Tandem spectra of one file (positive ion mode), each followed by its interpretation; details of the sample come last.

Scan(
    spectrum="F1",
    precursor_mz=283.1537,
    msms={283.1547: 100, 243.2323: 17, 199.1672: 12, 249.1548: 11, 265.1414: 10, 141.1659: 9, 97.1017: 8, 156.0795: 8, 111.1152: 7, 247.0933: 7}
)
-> Ion formula probably C15H23O5+. The call may need more than this one scan. tR 3.8 min.

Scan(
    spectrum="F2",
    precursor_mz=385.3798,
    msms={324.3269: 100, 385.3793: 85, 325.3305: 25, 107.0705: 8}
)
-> C23H49N2O2+; most likely C23H48N2O2 as [M+H]+. No structure assigned. (p = 0.72). tR 6.7 min.
Chance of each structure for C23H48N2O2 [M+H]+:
N,N-dimethyl-3-(octadecanoylamino)propan-1-amine oxide, CCCCCCCCCCCCCCCCCC(=O)NCCC[N+](C)(C)[O-]: 49%
none of these: 51%
Annotated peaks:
324.3269 C21H42NO+
385.3793 C23H49N2O2+ (precursor)

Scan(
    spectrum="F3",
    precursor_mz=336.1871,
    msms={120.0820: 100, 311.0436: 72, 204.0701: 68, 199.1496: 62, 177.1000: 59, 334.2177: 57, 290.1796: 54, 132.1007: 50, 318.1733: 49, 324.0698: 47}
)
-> Small ions: 120.0820 C8H10N+. Possible markers: 120.0820 (phenylalanine immonium). No confident formula. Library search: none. tR 2.9 min.

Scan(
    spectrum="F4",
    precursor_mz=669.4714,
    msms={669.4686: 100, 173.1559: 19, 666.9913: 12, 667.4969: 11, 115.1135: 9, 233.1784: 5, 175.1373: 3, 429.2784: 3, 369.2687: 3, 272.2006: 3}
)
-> Small ions: 173.1559 C10H21O2+, 115.1135 C7H15O+. No confident formula. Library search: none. tR 9.3 min.

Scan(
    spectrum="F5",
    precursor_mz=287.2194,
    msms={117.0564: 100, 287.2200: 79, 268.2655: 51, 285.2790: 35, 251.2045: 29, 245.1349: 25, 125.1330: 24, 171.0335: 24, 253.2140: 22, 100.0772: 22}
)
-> No confident formula. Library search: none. tR 5.2 min.

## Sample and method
Sample origin: Homo sapiens
MS platform: maXis
Preparation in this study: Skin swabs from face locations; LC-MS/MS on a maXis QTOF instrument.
Time: day 14, 4 hours after use
Treatment: Colgate facial cleanser
Material: facial skin swab
Data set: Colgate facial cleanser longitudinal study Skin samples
Tags: Facial cleanser, skin, temporal
